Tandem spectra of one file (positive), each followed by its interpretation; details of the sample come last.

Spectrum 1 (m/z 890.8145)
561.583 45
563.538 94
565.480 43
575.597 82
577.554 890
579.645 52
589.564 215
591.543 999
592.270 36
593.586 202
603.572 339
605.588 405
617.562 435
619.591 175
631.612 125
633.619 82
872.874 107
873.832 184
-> Tentative composition C56H108NO6+. RT = 28.9 min

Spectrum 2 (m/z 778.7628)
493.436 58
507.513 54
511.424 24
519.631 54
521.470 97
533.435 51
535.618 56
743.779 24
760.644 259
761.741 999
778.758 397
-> Tentative composition C50H100NO4+. This scan alone may not settle the call. RT = 28.9 min

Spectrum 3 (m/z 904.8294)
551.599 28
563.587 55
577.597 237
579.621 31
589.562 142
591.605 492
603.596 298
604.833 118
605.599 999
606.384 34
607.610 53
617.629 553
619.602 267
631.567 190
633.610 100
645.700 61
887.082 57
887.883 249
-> Tentative composition C57H110NO6+. RT = 28.9 min

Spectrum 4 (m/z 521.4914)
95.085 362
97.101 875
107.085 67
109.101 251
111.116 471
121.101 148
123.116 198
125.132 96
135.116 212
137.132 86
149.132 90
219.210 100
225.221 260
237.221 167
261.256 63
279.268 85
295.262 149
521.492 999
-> Ranked ion formulas (unconfirmed): C34H65O3+ 0.89. If C34H65O3+: fragment formulas: 295.262 C19H35O2+, 279.268 C19H35O+, 237.221 C16H29O+, 225.221 C15H29O+, 219.210 C16H27+, 149.132 C11H17+, 137.132 C10H17+, 135.116 C10H15+, 125.132 C9H17+, 123.116 C9H15+, 121.101 C9H13+, 111.116 C8H15+, 109.101 C8H13+, 107.085 C8H11+, 97.101 C7H13+, 95.085 C7H11+. RT = 28.9 min

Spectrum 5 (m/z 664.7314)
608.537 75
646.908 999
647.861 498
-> Likely inorganic or metal-containing ion. This scan alone may not settle the call. RT = 28.9 min

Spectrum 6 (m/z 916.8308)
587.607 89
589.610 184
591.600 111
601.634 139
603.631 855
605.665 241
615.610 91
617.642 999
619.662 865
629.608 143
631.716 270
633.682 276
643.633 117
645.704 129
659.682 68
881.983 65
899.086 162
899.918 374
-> Tentative composition C58H110NO6+. RT = 28.9 min

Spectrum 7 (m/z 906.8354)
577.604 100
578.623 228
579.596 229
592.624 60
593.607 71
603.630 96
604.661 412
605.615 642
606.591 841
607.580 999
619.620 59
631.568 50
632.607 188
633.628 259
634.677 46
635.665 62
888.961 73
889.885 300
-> Tentative composition C57H110NO6+. What was isolated is the M+2 isotope of that ion. RT = 29.0 min

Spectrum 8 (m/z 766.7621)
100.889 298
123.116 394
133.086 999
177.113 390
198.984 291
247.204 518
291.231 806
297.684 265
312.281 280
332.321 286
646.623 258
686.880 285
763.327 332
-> Tentative composition C49H100NO4+. RT = 29.0 min

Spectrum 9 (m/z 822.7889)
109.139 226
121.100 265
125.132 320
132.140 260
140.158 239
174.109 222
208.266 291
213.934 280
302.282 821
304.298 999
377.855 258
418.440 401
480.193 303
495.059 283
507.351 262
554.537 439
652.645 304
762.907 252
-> Tentative composition C52H104NO5+. RT = 29.0 min

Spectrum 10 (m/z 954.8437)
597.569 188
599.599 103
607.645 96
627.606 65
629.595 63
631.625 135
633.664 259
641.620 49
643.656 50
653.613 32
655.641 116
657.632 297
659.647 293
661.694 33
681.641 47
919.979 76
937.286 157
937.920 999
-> Tentative composition C61H112NO6+. RT = 28.8 min

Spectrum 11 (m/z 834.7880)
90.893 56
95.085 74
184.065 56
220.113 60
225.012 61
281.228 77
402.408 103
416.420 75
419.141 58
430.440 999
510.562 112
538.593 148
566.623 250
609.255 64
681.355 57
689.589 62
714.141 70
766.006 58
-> Tentative composition C53H104NO5+. RT = 28.8 min.
Peak assignments: 95.085 C7H11+ | 402.408 C28H52N+ | 430.440 C30H56N+ | 538.593 C36H76NO+ | 566.623 C38H80NO+

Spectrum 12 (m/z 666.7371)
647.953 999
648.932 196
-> Likely inorganic or metal-containing ion. This scan alone may not settle the call. RT = 29.0 min

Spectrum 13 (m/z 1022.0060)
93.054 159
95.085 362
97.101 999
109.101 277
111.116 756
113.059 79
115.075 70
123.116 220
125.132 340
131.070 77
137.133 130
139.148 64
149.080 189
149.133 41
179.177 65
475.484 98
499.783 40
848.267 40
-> [M+H]+ of C66H132O6; best candidate, uncertain: CC1CCCCCCCCCCCCOCC(CO)OCCCCCCCCCCCCC(C)CCC(C)CCCCCCCCCCCCOCC(CO)OCCCCCCCCCCCCC(C)CC1. RT = 29.0 min.
Candidates for C66H132O6 [M+H]+, with the chance of each: CC1CCCCCCCCCCCCOCC(CO)OCCCCCCCCCCCCC(C)CCC(C)CCCCCCCCCCCCOCC(CO)OCCCCCCCCCCCCC(C)CC1, p=52% | other, p=48%
Peak assignments: 93.054 C3H9O3+ | 95.085 C7H11+ | 97.101 C7H13+ | 109.101 C8H13+ | 111.116 C8H15+ | 113.059 C6H9O2+ | 115.075 C6H11O2+ | 123.116 C9H15+ | 125.132 C9H17+ | 131.070 C6H11O3+ | 137.133 C10H17+ | 139.148 C10H19+ | 149.080 C6H13O4+ | 149.133 C11H17+ | 475.484 C33H63O+

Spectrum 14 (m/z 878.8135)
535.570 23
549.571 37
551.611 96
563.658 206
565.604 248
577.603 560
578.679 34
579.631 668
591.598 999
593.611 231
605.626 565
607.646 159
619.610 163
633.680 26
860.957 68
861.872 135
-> Tentative composition C55H108NO6+. RT = 28.9 min

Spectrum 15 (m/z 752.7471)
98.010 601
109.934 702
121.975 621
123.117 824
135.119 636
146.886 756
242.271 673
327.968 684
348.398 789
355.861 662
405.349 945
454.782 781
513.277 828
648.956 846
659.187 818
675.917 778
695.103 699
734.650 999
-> Tentative composition C48H98NO4+. This scan alone may not settle the call. RT = 28.8 min

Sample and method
Source given for the study: soil microbial community
Acquired on: LTQ Orbitrap Velos Pro
Treatment: dry soil, no rewetting
Method: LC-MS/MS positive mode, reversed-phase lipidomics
Material: arid grassland soil
Time: 0 min after wet-up
Title: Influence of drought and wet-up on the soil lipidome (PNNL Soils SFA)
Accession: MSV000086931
